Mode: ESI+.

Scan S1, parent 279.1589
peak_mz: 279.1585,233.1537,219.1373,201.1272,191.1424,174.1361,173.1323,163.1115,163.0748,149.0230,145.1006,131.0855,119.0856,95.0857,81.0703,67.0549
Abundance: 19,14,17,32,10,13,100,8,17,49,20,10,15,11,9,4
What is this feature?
Small ions: 173.1323 C13H17+, 163.1115 C11H15O+, 149.0230 C8H5O3+, 131.0855 C10H11+, 119.0856 C9H11+, 95.0857 C7H11+, 81.0703 C6H9+. RT 201 s.

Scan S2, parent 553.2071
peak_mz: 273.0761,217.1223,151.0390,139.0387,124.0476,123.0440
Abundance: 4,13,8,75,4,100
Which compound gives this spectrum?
Small ions: 139.0387 C7H7O3+, 123.0440 C7H7O2+. RT 202 s.

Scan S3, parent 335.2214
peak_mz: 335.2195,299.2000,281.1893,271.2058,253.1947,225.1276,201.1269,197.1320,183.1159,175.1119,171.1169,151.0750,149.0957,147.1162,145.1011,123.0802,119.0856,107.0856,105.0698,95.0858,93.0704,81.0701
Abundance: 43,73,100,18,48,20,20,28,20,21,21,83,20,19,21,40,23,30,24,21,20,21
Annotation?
Small ions: 171.1169 C13H15+, 145.1011 C11H13+, 123.0802 C8H11O+, 119.0856 C9H11+, 107.0856 C8H11+, 105.0698 C8H9+, 95.0858 C7H11+, 93.0704 C7H9+, 81.0701 C6H9+. RT 202 s.

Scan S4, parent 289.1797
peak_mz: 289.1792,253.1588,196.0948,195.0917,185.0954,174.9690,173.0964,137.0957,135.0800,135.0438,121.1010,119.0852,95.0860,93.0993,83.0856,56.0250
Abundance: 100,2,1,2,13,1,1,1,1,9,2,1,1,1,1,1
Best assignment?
Small ions: 119.0852 C9H11+, 95.0860 C7H11+, 83.0856 C6H11+. RT 204 s.

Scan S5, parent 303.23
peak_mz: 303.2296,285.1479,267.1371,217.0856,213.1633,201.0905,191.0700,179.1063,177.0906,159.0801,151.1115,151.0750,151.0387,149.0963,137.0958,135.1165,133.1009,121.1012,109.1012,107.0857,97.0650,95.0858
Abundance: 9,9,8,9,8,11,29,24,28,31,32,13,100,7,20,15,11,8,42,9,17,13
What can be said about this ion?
Small ions: 159.0801 C11H11O+, 151.1115 C10H15O+, 137.0958 C9H13O+, 109.1012 C8H13+, 107.0857 C8H11+, 97.0650 C6H9O+, 95.0858 C7H11+. RT 205 s.

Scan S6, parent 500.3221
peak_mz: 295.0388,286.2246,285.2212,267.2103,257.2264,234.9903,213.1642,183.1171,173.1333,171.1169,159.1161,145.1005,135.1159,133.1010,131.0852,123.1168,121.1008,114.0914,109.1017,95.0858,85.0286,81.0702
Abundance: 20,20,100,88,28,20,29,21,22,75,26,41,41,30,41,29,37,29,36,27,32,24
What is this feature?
Small ions: 173.1333 C13H17+, 171.1169 C13H15+, 131.0852 C10H11+, 123.1168 C9H15+, 114.0914 C6H12NO+, 109.1017 C8H13+, 95.0858 C7H11+, 85.0286 C4H5O2+, 81.0702 C6H9+. RT 206 s.

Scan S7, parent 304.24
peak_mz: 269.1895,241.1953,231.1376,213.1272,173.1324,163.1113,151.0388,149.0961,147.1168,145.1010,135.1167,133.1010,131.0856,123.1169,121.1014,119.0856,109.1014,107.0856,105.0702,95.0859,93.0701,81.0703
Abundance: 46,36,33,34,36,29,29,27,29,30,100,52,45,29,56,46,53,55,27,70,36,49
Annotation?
Small ions: 173.1324 C13H17+, 149.0961 C10H13O+, 147.1168 C11H15+, 145.1010 C11H13+, 131.0856 C10H11+, 123.1169 C9H15+, 119.0856 C9H11+, 109.1014 C8H13+, 107.0856 C8H11+, 105.0702 C8H9+, 95.0859 C7H11+, 93.0701 C7H9+, 81.0703 C6H9+. RT 207 s.

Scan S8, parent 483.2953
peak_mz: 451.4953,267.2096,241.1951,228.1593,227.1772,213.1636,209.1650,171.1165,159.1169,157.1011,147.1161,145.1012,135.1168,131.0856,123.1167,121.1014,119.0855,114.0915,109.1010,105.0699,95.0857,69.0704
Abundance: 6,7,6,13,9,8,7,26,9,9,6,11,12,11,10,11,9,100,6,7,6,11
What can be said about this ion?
Small ions: 171.1165 C13H15+, 159.1169 C12H15+, 157.1011 C12H13+, 145.1012 C11H13+, 131.0856 C10H11+, 123.1167 C9H15+, 119.0855 C9H11+, 114.0915 C6H12NO+, 109.1010 C8H13+, 105.0699 C8H9+, 95.0857 C7H11+, 69.0704 C5H9+. RT 207 s.

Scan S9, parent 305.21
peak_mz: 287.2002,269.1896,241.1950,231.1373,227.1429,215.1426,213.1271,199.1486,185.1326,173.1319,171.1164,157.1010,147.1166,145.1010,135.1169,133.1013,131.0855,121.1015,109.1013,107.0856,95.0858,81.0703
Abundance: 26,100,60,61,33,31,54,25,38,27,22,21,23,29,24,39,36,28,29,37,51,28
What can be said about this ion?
Small ions: 171.1164 C13H15+, 157.1010 C12H13+, 147.1166 C11H15+, 145.1010 C11H13+, 131.0855 C10H11+, 109.1013 C8H13+, 107.0856 C8H11+, 95.0858 C7H11+, 81.0703 C6H9+. RT 207 s.

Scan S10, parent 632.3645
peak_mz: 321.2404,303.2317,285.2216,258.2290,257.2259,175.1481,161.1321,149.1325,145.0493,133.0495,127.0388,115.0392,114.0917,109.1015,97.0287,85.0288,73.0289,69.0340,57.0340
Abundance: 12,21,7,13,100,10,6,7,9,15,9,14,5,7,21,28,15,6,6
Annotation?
Small ions: 149.1325 C11H17+, 133.0495 C5H9O4+, 127.0388 C6H7O3+, 115.0392 C5H7O3+, 114.0917 C6H12NO+, 109.1015 C8H13+, 97.0287 C5H5O2+, 85.0288 C4H5O2+, 73.0289 C3H5O2+, 69.0340 C4H5O+, 57.0340 C3H5O+. RT 210 s.

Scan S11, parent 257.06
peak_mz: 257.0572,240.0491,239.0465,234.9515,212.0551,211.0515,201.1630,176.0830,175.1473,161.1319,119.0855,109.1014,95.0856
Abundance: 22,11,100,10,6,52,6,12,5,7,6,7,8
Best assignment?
Reads as metal adduct ion. (p = 0.58). RT 213 s.

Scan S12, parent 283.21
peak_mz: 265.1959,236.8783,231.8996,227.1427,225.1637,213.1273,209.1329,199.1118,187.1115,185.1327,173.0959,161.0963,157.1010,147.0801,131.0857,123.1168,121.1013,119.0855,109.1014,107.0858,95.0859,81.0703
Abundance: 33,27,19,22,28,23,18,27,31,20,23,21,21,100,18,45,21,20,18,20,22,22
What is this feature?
Small ions: 123.1168 C9H15+, 109.1014 C8H13+, 107.0858 C8H11+, 95.0859 C7H11+, 81.0703 C6H9+. RT 214 s.

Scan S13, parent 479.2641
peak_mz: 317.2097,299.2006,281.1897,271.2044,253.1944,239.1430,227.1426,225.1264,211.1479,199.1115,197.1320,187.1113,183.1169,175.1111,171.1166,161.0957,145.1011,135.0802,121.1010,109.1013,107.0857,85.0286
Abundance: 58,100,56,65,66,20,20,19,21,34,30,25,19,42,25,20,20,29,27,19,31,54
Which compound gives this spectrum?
Small ions: 171.1166 C13H15+, 145.1011 C11H13+, 135.0802 C9H11O+, 109.1013 C8H13+, 107.0857 C8H11+, 85.0286 C4H5O2+. RT 214 s.

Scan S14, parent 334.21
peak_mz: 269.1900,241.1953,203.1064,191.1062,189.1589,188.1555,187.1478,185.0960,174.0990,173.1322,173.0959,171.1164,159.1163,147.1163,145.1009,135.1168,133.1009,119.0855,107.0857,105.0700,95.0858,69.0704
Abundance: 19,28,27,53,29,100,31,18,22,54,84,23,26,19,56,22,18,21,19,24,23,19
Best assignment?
Small ions: 119.0855 C9H11+, 107.0857 C8H11+, 105.0700 C8H9+, 95.0858 C7H11+, 69.0704 C5H9+. RT 215 s.

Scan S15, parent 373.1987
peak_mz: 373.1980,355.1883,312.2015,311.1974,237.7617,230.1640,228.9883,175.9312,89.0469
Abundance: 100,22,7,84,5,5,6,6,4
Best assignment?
Unknown. RT 216 s.

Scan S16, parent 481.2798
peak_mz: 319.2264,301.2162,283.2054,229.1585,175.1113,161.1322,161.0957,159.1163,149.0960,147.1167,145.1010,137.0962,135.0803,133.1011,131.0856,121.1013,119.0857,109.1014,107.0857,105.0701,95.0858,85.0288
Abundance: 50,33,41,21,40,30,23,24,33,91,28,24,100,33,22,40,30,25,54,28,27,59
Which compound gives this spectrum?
Small ions: 161.1322 C12H17+, 149.0960 C10H13O+, 147.1167 C11H15+, 145.1010 C11H13+, 137.0962 C9H13O+, 135.0803 C9H11O+, 131.0856 C10H11+, 119.0857 C9H11+, 109.1014 C8H13+, 107.0857 C8H11+, 105.0701 C8H9+, 95.0858 C7H11+, 85.0288 C4H5O2+. RT 216 s.

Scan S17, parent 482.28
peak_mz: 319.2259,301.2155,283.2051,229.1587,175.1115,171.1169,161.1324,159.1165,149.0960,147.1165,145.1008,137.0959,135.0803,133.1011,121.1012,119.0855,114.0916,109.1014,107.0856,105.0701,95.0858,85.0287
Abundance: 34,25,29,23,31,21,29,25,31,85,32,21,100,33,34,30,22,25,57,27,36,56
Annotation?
Small ions: 171.1169 C13H15+, 161.1324 C12H17+, 159.1165 C12H15+, 149.0960 C10H13O+, 147.1165 C11H15+, 145.1008 C11H13+, 137.0959 C9H13O+, 135.0803 C9H11O+, 119.0855 C9H11+, 114.0916 C6H12NO+, 109.1014 C8H13+, 107.0856 C8H11+, 105.0701 C8H9+, 95.0858 C7H11+, 85.0287 C4H5O2+. RT 217 s.

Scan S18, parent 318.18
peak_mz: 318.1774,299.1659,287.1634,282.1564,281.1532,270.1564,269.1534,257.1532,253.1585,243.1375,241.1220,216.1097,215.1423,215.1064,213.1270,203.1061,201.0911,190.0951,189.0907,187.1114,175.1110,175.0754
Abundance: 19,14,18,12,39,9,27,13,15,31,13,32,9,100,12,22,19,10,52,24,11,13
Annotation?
Likely calcium adduct ion: CaC11H31N2O4Na+. (p = 0.52). RT 223 s.

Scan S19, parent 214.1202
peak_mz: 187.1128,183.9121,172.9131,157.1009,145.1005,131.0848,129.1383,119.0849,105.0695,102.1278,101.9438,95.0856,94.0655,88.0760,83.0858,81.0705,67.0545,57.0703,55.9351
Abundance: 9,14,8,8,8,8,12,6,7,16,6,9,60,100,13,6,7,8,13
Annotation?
Small ions: 105.0695 C8H9+, 102.1278 C6H16N+, 95.0856 C7H11+, 94.0655 C6H8N+, 88.0760 C4H10NO+, 83.0858 C6H11+, 67.0545 C5H7+, 57.0703 C4H9+. RT 227 s.

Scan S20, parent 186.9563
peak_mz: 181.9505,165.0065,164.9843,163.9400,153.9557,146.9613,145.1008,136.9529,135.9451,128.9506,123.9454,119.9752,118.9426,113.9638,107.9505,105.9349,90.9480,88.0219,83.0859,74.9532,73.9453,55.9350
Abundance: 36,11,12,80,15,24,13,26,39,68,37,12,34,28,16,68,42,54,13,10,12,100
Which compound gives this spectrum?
Reads as inorganic or metal-containing ion. (p = 0.80). RT 228 s.

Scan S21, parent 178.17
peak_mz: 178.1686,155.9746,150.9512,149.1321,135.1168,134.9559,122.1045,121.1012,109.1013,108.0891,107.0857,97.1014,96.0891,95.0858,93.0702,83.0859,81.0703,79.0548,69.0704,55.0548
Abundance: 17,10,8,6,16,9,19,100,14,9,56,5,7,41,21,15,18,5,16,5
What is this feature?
Small ions: 149.1321 C11H17+, 109.1013 C8H13+, 107.0857 C8H11+. RT 232 s.

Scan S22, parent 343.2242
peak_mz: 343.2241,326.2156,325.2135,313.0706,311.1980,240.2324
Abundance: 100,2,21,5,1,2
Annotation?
Not annotated. RT 234 s.

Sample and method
Organism: Euphorbiaceae
Acquired on: Q-Exactive Plus
Preparation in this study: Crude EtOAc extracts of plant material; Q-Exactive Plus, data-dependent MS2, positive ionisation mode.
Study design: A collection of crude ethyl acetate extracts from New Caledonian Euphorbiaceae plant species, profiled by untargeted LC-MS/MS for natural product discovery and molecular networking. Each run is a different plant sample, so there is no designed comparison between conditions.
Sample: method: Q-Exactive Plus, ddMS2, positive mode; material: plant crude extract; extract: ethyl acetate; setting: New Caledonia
Dataset: New Caledonian Euphorbiaceae part1
MassIVE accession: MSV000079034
